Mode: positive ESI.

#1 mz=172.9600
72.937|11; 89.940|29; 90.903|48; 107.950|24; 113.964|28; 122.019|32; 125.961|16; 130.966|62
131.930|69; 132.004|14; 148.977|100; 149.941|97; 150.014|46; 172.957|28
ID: Reads as inorganic or metal-containing ion. Elutes at 2.5 min.

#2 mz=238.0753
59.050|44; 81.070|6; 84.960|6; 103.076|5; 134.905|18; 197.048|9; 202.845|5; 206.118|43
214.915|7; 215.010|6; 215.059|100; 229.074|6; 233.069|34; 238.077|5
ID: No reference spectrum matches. No formula scored well. Small ions: 103.076 C5H11O2+, 81.070 C6H9+, 59.050 C3H7O+. Elutes at 2.6 min.

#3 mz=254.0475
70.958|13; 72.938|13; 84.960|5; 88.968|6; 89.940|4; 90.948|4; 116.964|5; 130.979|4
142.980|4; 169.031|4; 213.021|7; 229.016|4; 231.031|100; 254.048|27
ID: Probably not a sample metabolite as such: iron adduct ion, FeC10H16NO3+. Elutes at 2.6 min.

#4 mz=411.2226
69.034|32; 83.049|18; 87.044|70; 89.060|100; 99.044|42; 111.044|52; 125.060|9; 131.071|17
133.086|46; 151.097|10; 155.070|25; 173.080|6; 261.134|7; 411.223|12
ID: Ion C18H35O10+, likely [M+H]+ of C18H34O10; structure open. Elutes at 2.4 min.
Possible structures for C18H34O10 [M+H]+ (probability): OCCOCCOCCOC1COC2C(OCCOCCOCCO)COC12 (in silico) 0.10; something else 0.90
Annotated peaks: 69.034: C4H5O+; 83.049: C5H7O+; 87.044: C4H7O2+; 89.060: C4H9O2+; 99.044: C5H7O2+; 111.044: C6H7O2+; 125.060: C7H9O2+; 131.071: C6H11O3+; 133.086: C6H13O3+; 151.097: C6H15O4+; 155.070: C8H11O3+; 173.080: C8H13O4+; 261.134: C12H21O6+; 411.223: precursor

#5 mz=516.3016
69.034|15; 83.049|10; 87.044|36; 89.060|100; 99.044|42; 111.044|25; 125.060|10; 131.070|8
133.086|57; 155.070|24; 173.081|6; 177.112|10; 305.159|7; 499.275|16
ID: Ion formula probably C22H46NO12+. Elutes at 2.7 min.
Possible structures for C22H42O12 [M+NH4]+ (probability): OCCOCCOCCOCCOC1COC2C(OCCOCCOCCOCCO)COC12 0.28; O=C(CCCCC(=O)OCCOCCOCCOCCO)OCCOCCOCCOCCO 0.06; OCCOCCOCCOCCOCCOC1COC2C(OCCOCCOCCO)COC12 (in silico) 0.03; something else 0.63
Annotated peaks: 69.034: C4H5O+; 83.049: C5H7O+; 87.044: C4H7O2+; 89.060: C4H9O2+; 99.044: C5H7O2+; 111.044: C6H7O2+; 125.060: C7H9O2+; 131.070: C6H11O3+; 133.086: C6H13O3+; 155.070: C8H11O3+; 173.081: C8H13O4+; 177.112: C8H17O4+; 499.275: C22H43O12+ loss of NH3

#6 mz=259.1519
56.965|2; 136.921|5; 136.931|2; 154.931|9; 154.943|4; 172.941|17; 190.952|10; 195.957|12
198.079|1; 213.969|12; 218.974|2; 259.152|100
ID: Reads as inorganic or metal-containing ion. Elutes at 2.5 min.

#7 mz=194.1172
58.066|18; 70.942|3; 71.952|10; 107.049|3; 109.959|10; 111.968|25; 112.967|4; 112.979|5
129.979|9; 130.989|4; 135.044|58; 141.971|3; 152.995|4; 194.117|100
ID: Ion C11H16NO2+, likely [M]+ of C11H16NO2; structure open. Elutes at 2.6 min.
Possible structures for C11H16NO2 [M]+ (probability): (4-carboxyphenyl)methyl-trimethylazanium, C[N+](C)(C)Cc1ccc(C(=O)O)cc1 0.48; (3-carboxyphenyl)methyl-trimethylazanium, C[N+](C)(C)Cc1cccc(C(=O)O)c1 0.03; something else 0.49
Annotated peaks: 58.066: C3H8N+; 107.049: C7H7O+ loss of C4H9NO; 135.044: C8H7O2+ loss of C3H9N; 194.117: precursor

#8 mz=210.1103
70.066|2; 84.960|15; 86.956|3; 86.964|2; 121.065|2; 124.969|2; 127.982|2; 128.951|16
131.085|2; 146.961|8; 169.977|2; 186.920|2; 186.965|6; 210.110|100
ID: The ion is C9H17NNaO3+. Another ion of the same compound would help confirm this. Elutes at 2.5 min.

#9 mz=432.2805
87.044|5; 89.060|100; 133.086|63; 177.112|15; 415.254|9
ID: [M+NH4]+ of C18H38O10, probably Nonaethylene glycol, OCCOCCOCCOCCOCCOCCOCCOCCOCCO. Class: Organooxygen compounds. Elutes at 2.6 min.
Possible structures for C18H38O10 [M+NH4]+ (probability): Nonaethylene glycol, OCCOCCOCCOCCOCCOCCOCCOCCOCCO 0.88; something else 0.12
Annotated peaks: 87.044: C4H7O2+; 89.060: C4H9O2+ from *CCOCCO; 133.086: C6H13O3+ from *CCOCCOCCO; 177.112: C8H17O4+ from *CCOCCOCCOCCO; 415.254: C18H39O10+ loss of NH3

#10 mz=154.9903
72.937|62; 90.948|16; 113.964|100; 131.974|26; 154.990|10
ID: Reads as inorganic or metal-containing ion. Elutes at 2.7 min.

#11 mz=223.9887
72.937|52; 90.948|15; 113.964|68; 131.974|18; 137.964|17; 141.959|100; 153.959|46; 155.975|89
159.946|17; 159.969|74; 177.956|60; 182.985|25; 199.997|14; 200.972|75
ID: Reads as inorganic or metal-containing ion. Elutes at 2.6 min.

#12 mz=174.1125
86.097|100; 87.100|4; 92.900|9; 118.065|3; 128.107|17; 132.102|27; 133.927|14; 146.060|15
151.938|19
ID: Ion C8H16NO3+, likely [M+H]+ of C8H15NO3; structure open. Class: Carboxylic acids and derivatives. This scan alone may not settle the call. Elutes at 2.4 min.
Possible structures for C8H15NO3 [M+H]+ (probability): N-acetyl-l-leucine, CC(=O)NC(CC(C)C)C(=O)O 0.32; N-Acetyl-allo-isoleucine, CCC(C)C(NC(C)=O)C(=O)O 0.18; N-acetyl-d-norleucine, CCCCC(NC(C)=O)C(=O)O 0.06; something else 0.44
Annotated peaks: 86.097: C5H12N+ loss of C3H4O3; 128.107: C7H14NO+ loss of CH2O2; 132.102: C6H14NO2+ loss of C2H2O

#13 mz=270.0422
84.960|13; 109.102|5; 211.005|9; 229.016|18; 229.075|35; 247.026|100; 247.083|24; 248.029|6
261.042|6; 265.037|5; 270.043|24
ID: Reads as metal adduct ion. Elutes at 2.7 min.

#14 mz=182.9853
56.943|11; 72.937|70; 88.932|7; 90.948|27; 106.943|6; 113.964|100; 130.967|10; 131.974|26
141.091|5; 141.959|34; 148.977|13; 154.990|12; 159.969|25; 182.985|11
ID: Reads as inorganic or metal-containing ion. Elutes at 2.6 min.

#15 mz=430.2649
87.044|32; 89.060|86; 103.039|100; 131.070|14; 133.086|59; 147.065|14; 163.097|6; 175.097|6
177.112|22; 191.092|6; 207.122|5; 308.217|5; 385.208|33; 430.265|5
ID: [M+NH4]+ of C18H36O10; best candidate, uncertain: CCOC(=O)COCCOCCOCCOCCOCCOCCOCCO. Class: Carboxylic acids and derivatives. Elutes at 2.5 min.
Possible structures for C18H36O10 [M+NH4]+ (probability): CCOC(=O)COCCOCCOCCOCCOCCOCCOCCO 0.69; COC(=O)CCOCCOCCOCCOCCOCCOCCOCCO 0.05; something else 0.26
Annotated peaks: 87.044: C4H7O2+; 89.060: C4H9O2+; 103.039: C4H7O3+; 131.070: C6H11O3+; 133.086: C6H13O3+; 147.065: C6H11O4+; 163.097: C7H15O4+; 175.097: C8H15O4+; 177.112: C8H17O4+; 191.092: C8H15O5+; 207.122: C9H19O5+; 385.208: C16H33O10+ loss of C2H7N; 430.265: precursor

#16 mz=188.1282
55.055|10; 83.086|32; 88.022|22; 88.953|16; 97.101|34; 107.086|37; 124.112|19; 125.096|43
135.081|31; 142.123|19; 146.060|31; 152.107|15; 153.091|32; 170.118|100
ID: [M+H]+ of C9H17NO3; best candidate, uncertain: 9-amino-9-oxononanoic acid, NC(=O)CCCCCCCC(=O)O. Class: Fatty Acyls. Elutes at 2.6 min.
Possible structures for C9H17NO3 [M+H]+ (probability): 9-amino-9-oxononanoic acid, NC(=O)CCCCCCCC(=O)O 0.50; 8-amino-7-oxononanoic acid, CC(N)C(=O)CCCCCC(=O)O 0.07; 8-amino-2-methyl-8-oxooctanoic acid, CC(CCCCCC(N)=O)C(=O)O 0.05; something else 0.38
Annotated peaks: 55.055: C4H7+; 83.086: C6H11+; 97.101: C7H13+ loss of C2H5NO3; 107.086: C8H11+ loss of CH7NO3; 124.112: C8H14N+ loss of CH2O2 + H2O; 125.096: C8H13O+ loss of CH5NO2; 135.081: C9H11O+ loss of 2 H2O + NH3; 142.123: C8H16NO+ loss of CH2O2; 152.107: C9H14NO+ loss of 2 H2O; 153.091: C9H13O2+ loss of H2O + NH3; 170.118: C9H16NO2+ loss of H2O

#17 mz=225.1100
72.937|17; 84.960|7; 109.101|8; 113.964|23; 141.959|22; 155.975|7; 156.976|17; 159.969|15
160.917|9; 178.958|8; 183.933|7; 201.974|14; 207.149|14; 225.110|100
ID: Ion formula probably C10H18NaO4+. The call may need more than this one scan. Elutes at 2.6 min.

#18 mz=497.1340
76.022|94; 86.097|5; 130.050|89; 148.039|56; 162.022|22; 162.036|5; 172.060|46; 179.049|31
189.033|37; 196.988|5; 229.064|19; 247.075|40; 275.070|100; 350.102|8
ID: Ion C20H25N4O9S+, likely [M+H]+ of C20H24N4O9S; structure open. Class: Carboxylic acids and derivatives. Elutes at 2.6 min.
Annotated peaks: 76.022: C2H6NS+; 86.097: C5H12N+; 130.050: C5H8NO3+; 148.039: C8H6NO2+; 162.022: C5H8NO3S+; 172.060: C7H10NO4+; 350.102: C12H20N3O7S+

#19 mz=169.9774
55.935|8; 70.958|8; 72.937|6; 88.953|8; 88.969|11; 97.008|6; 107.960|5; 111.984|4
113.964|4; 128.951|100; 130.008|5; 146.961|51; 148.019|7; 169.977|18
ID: Reads as inorganic or metal-containing ion. Elutes at 2.5 min.

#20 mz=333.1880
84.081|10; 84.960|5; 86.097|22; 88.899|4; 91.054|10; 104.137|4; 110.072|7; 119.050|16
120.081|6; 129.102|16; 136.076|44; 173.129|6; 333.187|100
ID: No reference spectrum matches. Candidate ion formulas, none certain: C12H25N6O5+ (84% of fragment height). Small ions: 136.076 C8H10NO+, 129.102 C6H13N2O+, 120.081 C8H10N+, 110.072 C5H8N3+, 91.054 C7H7+, 86.097 C5H12N+, 84.081 C5H10N+. Often a marker: 136.076 (tyrosine immonium), 110.072 (histidine immonium), 91.054 (benzyl or tropylium); isomers are possible. Elutes at 2.7 min.

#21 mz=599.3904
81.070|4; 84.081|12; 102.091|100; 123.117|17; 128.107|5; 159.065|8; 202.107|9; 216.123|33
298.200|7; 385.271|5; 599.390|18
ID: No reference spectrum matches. Candidate ion formulas, none certain: C31H55N2O9+ (93% of fragment height). Small ions: 159.065 C7H11O4+, 128.107 C7H14NO+, 123.117 C9H15+, 102.091 C5H12NO+, 84.081 C5H10N+. Elutes at 2.6 min.

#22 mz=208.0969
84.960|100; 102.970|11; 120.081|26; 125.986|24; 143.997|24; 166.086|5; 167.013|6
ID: The ion is C11H14NO3+. This scan alone may not settle the call. Much of the strong signal is not assigned to this ion. Elutes at 2.7 min.

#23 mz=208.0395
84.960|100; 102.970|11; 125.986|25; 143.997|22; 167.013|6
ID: Probably not a sample metabolite as such: calcium adduct ion, CaC7H10N3O2+. Elutes at 2.5 min.

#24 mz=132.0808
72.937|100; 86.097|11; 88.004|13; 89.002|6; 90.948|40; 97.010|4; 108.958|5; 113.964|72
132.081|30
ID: Ion formula probably C9H10N+. Much of the strong signal is not assigned to this ion. Elutes at 2.7 min.

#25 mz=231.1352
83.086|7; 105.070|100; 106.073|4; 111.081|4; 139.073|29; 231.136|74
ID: [M+H]+ of C11H14N6; best candidate, uncertain: 2-N-[(2-methylphenyl)methyl]-1,3,5-triazine-2,4,6-triamine, Cc1ccccc1CNc1nc(N)nc(N)n1. Class: Benzene and substituted derivatives. Elutes at 2.7 min.
Possible structures for C11H14N6 [M+H]+ (probability): 2-N-[(2-methylphenyl)methyl]-1,3,5-triazine-2,4,6-triamine, Cc1ccccc1CNc1nc(N)nc(N)n1 0.51; 2-N-[(4-methylphenyl)methyl]-1,3,5-triazine-2,4,6-triamine, Cc1ccc(CNc2nc(N)nc(N)n2)cc1 0.04; something else 0.45
Annotated peaks: 83.086: C6H11+; 231.136: precursor

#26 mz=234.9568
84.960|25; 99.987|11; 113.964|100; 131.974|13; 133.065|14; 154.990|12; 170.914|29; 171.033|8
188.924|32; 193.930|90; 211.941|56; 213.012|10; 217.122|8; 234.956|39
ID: Reads as inorganic or metal-containing ion. Elutes at 2.5 min.

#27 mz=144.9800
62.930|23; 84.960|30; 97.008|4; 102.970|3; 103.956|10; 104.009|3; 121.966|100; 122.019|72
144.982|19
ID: Reads as inorganic or metal-containing ion. Elutes at 2.6 min.

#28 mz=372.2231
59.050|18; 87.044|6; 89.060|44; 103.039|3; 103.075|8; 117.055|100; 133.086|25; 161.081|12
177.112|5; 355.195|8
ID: [M+NH4]+ of C15H30O9, probably COC(=O)COCCOCCOCCOCCOCCOCCO. Class: Carboxylic acids and derivatives. Elutes at 2.7 min.
Possible structures for C15H30O9 [M+NH4]+ (probability): COC(=O)COCCOCCOCCOCCOCCOCCO 0.73; O=C(O)CCOCCOCCOCCOCCOCCOCCO 0.05; something else 0.22
Annotated peaks: 59.050: C3H7O+; 87.044: C4H7O2+; 89.060: C4H9O2+ from *CCOCCO; 103.075: C5H11O2+; 117.055: C5H9O3+; 133.086: C6H13O3+ from *CCOCCOCCO; 161.081: C7H13O4+; 177.112: C8H17O4+ from *CCOCCOCCOCCO; 355.195: C15H31O9+ loss of NH3

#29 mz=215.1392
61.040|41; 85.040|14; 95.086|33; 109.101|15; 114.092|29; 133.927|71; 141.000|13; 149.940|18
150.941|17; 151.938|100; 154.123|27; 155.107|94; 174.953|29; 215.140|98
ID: The ion is C10H19N2O3+. This scan alone may not settle the call. Elutes at 2.6 min.
Annotated peaks: 85.040: C3H5N2O+; 95.086: C7H11+; 109.101: C8H13+; 114.092: C6H12NO+; 154.123: C9H16NO+ loss of CH3NO2; 155.107: C9H15O2+ loss of CH4N2O; 215.140: precursor

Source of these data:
Species: Mus musculus
Acquired on: Q Exactive
This injection: material: serum; method: C18 reverse phase, positive mode, Q Exactive; extract: methanol-water (4:1); strain: C57BL/6N; treatment: sleep deprivation
Title: ONR Primary - plasma
Repository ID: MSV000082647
